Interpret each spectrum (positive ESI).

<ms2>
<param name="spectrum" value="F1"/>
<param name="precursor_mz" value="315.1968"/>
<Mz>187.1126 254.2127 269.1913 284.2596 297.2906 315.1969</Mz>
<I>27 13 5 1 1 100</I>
<annotation>"C13H15O+" "" "C19H25O+ loss of CH2O2" "" "" "C20H27O3+ precursor"</annotation>
</ms2>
[M+H]+ of C20H26O3, probably CC(C)c1ccc2c(c1)C(=O)CC1C(C)(C(=O)O)CCCC21C. Likely class: Prenol lipids. (p = 0.71). Retention time: 4.0 min.
Structure candidates for C20H26O3 [M+H]+, most likely first: CC(C)c1ccc2c(c1)C(=O)CC1C(C)(C(=O)O)CCCC21C 0.71; CC(C)c1ccc2c(c1)CC(=O)C1C(C)(C(=O)O)CCCC21C 0.06; CC(C)c1ccc2c(c1)C(=O)CC1C(C)(OC=O)CCCC21C 0.04; CC(C)c1ccc2c(c1)C(=O)CC1(C)C(C(=O)O)CCCC21C 0.03; not listed 0.16

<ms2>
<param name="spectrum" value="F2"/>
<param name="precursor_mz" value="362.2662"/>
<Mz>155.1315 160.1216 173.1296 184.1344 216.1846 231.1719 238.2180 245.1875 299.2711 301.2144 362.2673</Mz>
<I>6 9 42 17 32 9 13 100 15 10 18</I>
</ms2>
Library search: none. Tentative formulas, best first: C17H36N3O5+ (score 0.68, explains 97%). Top candidate: [M+H]+ of C17H35N3O5. If C17H36N3O5+: assigned ions: 301.2144 C15H29N2O4+, 245.1875 C12H25N2O3+, 238.2180 C15H28NO+, 231.1719 C11H23N2O3+, 184.1344 C10H18NO2+, 173.1296 C8H17N2O2+. Retention time: 4.0 min.

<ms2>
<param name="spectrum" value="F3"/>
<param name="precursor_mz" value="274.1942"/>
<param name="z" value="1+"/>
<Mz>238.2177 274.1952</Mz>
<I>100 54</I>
<annotation>"C15H28NO+ loss of HCl" "C15H29ClNO+ precursor"</annotation>
</ms2>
Best ion formula, uncertain: C15H29ClNO+. (p = 0.79). Retention time: 4.1 min.

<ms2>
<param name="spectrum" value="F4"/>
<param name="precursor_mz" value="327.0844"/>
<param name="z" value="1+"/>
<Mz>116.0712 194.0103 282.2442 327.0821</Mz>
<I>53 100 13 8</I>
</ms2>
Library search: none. Tentative formulas, best first: C14H19N2O3S2+ (score 0.67, explains 81%). Top candidate: [M+H]+ of C14H18N2O3S2. If C14H19N2O3S2+: assigned ions: 194.0103 C9H8NS2+, 116.0712 C5H10NO2+. Retention time: 4.1 min.

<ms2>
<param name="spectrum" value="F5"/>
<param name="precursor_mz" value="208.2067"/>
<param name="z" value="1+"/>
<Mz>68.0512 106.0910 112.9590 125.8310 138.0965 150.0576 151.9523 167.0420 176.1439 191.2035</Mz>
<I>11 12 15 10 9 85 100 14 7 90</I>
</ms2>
Best ion formula, uncertain: C14H26N+. Much of the strong signal is not assigned to this ion. Retention time: 4.1 min.

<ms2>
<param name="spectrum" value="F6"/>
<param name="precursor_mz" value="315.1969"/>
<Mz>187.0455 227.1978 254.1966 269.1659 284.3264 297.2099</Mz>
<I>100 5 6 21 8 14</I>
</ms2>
The ion is C20H27O3+. A better scan would help confirm this. Much of the strong signal is not assigned to this ion. Retention time: 4.1 min.

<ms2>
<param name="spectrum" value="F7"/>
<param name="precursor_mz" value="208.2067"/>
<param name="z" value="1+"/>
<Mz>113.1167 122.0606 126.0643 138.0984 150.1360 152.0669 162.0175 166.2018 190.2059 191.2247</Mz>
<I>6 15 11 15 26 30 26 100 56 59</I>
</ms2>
Best ion formula, uncertain: C14H26N+. Much of the strong signal is not assigned to this ion. Retention time: 4.3 min.

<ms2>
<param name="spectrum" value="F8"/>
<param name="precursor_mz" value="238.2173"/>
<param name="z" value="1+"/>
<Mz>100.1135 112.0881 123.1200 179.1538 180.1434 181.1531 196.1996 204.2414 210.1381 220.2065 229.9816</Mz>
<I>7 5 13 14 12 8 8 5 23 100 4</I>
<annotation>"C6H14N+" "" "" "" "" "" "" "" "" "C15H26N+ loss of H2O" ""</annotation>
</ms2>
Best ion formula, uncertain: C15H28NO+. (p = 0.81). Retention time: 4.3 min.

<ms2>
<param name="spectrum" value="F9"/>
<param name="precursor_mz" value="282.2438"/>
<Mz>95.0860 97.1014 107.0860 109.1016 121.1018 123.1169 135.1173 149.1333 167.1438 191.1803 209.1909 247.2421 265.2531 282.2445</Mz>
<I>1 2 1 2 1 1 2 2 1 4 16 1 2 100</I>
<annotation>"C7H11+" "C7H13+" "C8H11+" "C8H13+" "C9H13+" "C9H15+" "C10H15+" "C11H17+" "C11H19O+" "C14H23+ loss of C3H9NO2" "C14H25O+ loss of C3H7NO" "" "" "C17H32NO2+ precursor"</annotation>
</ms2>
Best ion formula, uncertain: C17H32NO2+. (p = 0.72). Retention time: 4.4 min.

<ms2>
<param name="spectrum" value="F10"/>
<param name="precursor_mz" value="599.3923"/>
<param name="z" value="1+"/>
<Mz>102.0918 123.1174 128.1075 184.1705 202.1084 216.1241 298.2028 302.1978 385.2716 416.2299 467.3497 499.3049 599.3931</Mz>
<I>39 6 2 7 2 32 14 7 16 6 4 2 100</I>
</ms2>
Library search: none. Tentative formulas, best first: C31H55N2O9+ (score 0.68, explains 100%). If C31H55N2O9+: main product ions: 499.3049 C25H43N2O8+, 467.3497 C26H47N2O5+, 416.2299 C20H34NO8+, 385.2716 C20H37N2O5+, 302.1978 C15H28NO5+, 298.2028 C16H28NO4+, 216.1241 C10H18NO4+, 202.1084 C9H16NO4+, 184.1705 C11H22NO+, 128.1075 C7H14NO+, 123.1174 C9H15+, 102.0918 C5H12NO+. Retention time: 4.4 min.

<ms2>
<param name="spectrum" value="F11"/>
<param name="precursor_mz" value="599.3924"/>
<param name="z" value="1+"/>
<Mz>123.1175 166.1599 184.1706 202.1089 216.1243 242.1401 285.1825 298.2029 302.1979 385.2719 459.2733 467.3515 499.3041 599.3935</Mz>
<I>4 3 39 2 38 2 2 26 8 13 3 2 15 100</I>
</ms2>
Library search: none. Tentative formulas, best first: C31H55N2O9+ (score 0.48, explains 100%). Fragments with one fitting formula: 166.1599 C11H20N+, 123.1175 C9H15+. Retention time: 4.6 min.

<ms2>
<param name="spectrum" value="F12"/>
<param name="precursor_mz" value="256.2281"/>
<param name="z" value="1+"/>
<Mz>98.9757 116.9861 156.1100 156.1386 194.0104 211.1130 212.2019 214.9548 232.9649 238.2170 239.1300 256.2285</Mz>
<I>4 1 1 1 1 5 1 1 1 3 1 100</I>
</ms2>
The ion is C15H30NO2+. A better scan would help confirm this. Retention time: 4.6 min.

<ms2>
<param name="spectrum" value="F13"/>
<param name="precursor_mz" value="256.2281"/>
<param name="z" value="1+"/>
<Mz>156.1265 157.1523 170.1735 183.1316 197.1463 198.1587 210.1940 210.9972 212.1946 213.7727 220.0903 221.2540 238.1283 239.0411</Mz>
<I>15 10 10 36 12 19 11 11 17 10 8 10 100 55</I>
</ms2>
Best ion formula, uncertain: C15H30NO2+. Much of the strong signal is not assigned to this ion. Retention time: 4.6 min.

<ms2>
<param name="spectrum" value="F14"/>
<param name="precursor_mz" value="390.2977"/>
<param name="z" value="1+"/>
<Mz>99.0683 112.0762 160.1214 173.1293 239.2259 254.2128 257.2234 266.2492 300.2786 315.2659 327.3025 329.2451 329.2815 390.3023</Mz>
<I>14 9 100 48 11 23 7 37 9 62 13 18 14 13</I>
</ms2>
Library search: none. Tentative formulas, best first: C19H40N3O5+ (score 0.45, explains 100%). Precursor loses C2H5NO2 to 315.2659. Fragments with one fitting formula: 173.1293 C8H17N2O2+, 112.0762 C6H10NO+. Retention time: 4.6 min.

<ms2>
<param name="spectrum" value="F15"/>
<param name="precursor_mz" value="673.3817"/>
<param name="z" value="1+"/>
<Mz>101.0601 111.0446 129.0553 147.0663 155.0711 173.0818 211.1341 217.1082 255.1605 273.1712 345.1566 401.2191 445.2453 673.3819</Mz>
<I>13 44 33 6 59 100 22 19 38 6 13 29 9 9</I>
<annotation>"C5H9O2+" "C6H7O2+" "C6H9O3+" "C6H11O4+" "C8H11O3+" "C8H13O4+" "C12H19O3+" "C10H17O5+" "C14H23O4+" "C14H25O5+" "C16H25O8+" "C20H33O8+" "C22H37O9+" "C34H57O13+ precursor"</annotation>
</ms2>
Best ion formula, uncertain: C34H57O13+. This ion alone may not settle the call. (p = 0.74). Retention time: 4.7 min.

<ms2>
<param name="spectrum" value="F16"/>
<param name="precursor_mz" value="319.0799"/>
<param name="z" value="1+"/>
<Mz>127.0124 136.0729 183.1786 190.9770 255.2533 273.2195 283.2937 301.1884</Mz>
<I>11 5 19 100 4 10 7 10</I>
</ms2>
Best ion formula, uncertain: C20H15O2S+. A better scan would help confirm this. Much of the strong signal is not assigned to this ion. Retention time: 4.7 min.

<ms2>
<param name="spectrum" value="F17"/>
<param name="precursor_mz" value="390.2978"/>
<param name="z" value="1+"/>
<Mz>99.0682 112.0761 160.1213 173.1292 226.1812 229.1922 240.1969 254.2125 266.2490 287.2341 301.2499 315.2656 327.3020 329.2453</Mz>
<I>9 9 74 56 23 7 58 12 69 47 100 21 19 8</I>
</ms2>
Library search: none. Tentative formulas, best first: C19H40N3O5+ (score 0.26, explains 100%). Precursor loses C2H5NO2 to 315.2656. Fragments with one fitting formula: 173.1292 C8H17N2O2+, 112.0761 C6H10NO+. Retention time: 4.7 min.

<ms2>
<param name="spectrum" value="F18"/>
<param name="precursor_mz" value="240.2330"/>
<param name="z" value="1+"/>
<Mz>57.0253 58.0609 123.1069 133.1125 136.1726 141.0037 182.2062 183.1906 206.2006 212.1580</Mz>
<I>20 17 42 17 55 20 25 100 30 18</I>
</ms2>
Best ion formula, uncertain: C15H30NO+. A better scan would help confirm this. Much of the strong signal is not assigned to this ion. Retention time: 5.0 min.

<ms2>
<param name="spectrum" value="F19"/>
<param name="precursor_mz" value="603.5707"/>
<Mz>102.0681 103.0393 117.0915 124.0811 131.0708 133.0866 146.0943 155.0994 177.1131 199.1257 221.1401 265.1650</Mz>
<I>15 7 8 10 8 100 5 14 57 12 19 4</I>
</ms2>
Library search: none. Tentative formulas, best first: C35H75N2O5+ (score 0.10, explains 58%). Fragments with one fitting formula: 133.0866 C6H13O3+, 131.0708 C6H11O3+, 117.0915 C6H13O2+, 103.0393 C4H7O3+. Possible markers: 133.0866 (polyethylene glycol unit). Retention time: 5.0 min.

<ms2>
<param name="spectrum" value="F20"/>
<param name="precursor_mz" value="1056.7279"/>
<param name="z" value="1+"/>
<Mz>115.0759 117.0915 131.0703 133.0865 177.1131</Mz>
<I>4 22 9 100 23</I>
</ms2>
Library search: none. No formula scored well. Fragments with one fitting formula: 133.0865 C6H13O3+, 117.0915 C6H13O2+. Possible markers: 133.0865 (polyethylene glycol unit). Retention time: 5.1 min.

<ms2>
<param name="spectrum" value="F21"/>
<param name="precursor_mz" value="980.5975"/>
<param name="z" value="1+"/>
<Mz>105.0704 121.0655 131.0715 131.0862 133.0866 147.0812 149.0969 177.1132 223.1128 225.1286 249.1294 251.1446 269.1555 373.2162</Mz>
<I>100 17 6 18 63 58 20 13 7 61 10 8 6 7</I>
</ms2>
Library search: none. No formula scored well. Fragments with one fitting formula: 149.0969 C10H13O+, 133.0866 C6H13O3+, 131.0862 C10H11+, 131.0715 C6H11O3+, 121.0655 C8H9O+, 105.0704 C8H9+. Possible markers: 133.0866 (polyethylene glycol unit). Retention time: 5.1 min.

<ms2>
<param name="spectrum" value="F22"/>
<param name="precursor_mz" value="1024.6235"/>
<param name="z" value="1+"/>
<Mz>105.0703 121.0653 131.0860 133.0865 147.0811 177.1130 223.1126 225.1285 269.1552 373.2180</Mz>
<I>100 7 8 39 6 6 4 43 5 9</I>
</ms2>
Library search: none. No formula scored well. Fragments with one fitting formula: 133.0865 C6H13O3+, 131.0860 C10H11+, 121.0653 C8H9O+, 105.0703 C8H9+. Possible markers: 133.0865 (polyethylene glycol unit). Retention time: 5.2 min.

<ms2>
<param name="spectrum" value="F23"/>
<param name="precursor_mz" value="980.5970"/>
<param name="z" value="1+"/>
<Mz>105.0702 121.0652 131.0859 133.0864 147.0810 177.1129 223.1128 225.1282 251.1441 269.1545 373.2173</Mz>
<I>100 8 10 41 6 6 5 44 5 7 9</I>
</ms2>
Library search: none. No formula scored well. Fragments with one fitting formula: 133.0864 C6H13O3+, 131.0859 C10H11+, 121.0652 C8H9O+, 105.0702 C8H9+. Possible markers: 133.0864 (polyethylene glycol unit). Retention time: 5.3 min.

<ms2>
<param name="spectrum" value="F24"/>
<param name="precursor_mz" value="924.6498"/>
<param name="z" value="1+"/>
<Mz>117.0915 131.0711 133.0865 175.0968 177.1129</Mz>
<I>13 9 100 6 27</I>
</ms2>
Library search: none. No formula scored well. Fragments with one fitting formula: 133.0865 C6H13O3+, 131.0711 C6H11O3+, 117.0915 C6H13O2+. Possible markers: 133.0865 (polyethylene glycol unit). Retention time: 5.3 min.

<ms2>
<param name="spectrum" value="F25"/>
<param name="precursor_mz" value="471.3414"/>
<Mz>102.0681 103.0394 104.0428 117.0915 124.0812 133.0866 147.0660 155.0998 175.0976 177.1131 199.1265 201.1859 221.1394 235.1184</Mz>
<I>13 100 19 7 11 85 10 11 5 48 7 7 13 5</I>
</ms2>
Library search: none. No formula scored well. Fragments with one fitting formula: 147.0660 C6H11O4+, 133.0866 C6H13O3+, 117.0915 C6H13O2+, 103.0394 C4H7O3+. Possible markers: 133.0866 (polyethylene glycol unit). Retention time: 5.3 min.

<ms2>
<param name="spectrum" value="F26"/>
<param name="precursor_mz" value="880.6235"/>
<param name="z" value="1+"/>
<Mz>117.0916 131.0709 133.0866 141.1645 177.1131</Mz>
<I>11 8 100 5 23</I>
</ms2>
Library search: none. No formula scored well. Fragments with one fitting formula: 133.0866 C6H13O3+, 131.0709 C6H11O3+, 117.0916 C6H13O2+. Possible markers: 133.0866 (polyethylene glycol unit). Retention time: 5.3 min.

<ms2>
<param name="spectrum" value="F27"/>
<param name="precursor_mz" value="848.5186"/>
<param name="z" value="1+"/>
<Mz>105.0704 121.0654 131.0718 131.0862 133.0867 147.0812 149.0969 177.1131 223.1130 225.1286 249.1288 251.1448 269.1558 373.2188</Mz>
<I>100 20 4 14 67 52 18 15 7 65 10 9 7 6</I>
<annotation>"C8H9+" "C8H9O+" "C6H11O3+" "C10H11+" "" "C10H11O+" "C10H13O+" "" "C16H15O+" "C16H17O+" "C18H17O+" "C18H19O+" "C18H21O2+" "C26H29O2+"</annotation>
</ms2>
Best ion formula, uncertain: C46H74NO13+. (p = 0.56). Retention time: 5.4 min.

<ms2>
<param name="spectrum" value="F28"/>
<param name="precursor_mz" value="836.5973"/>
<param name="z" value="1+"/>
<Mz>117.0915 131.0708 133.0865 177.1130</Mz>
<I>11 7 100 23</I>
<annotation>"C6H13O2+" "C6H11O3+" "C6H13O3+" "C8H17O4+"</annotation>
</ms2>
Tentatively CCCCCCCCCCOCCOCCOCCOCCOCCOCCOCCOCCOCCOCCOCCOCCOCCOCCOCCO or a related isomer (C40H82O16, [M+NH4]+). Likely class: Organooxygen compounds. (p = 0.56). Retention time: 5.4 min.
Structure candidates for C40H82O16 [M+NH4]+, most likely first: CCCCCCCCCCOCCOCCOCCOCCOCCOCCOCCOCCOCCOCCOCCOCCOCCOCCOCCO 0.56; not listed 0.44

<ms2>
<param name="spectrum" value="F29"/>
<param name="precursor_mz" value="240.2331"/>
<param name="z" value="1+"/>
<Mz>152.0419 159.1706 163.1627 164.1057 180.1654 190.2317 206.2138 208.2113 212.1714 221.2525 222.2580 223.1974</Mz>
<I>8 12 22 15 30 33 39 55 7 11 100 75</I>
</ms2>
Best ion formula, uncertain: C15H30NO+. A better scan would help confirm this. Much of the strong signal is not assigned to this ion. Retention time: 5.4 min.

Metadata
Organism: Homo sapiens
MS platform: LTQ Orbitrap Velos
Treatment: SARS-CoV-2 infection (USA-WA1/2020)
Time: 24 h
Strain: HEK293T-ACE2
Material: cells
Study: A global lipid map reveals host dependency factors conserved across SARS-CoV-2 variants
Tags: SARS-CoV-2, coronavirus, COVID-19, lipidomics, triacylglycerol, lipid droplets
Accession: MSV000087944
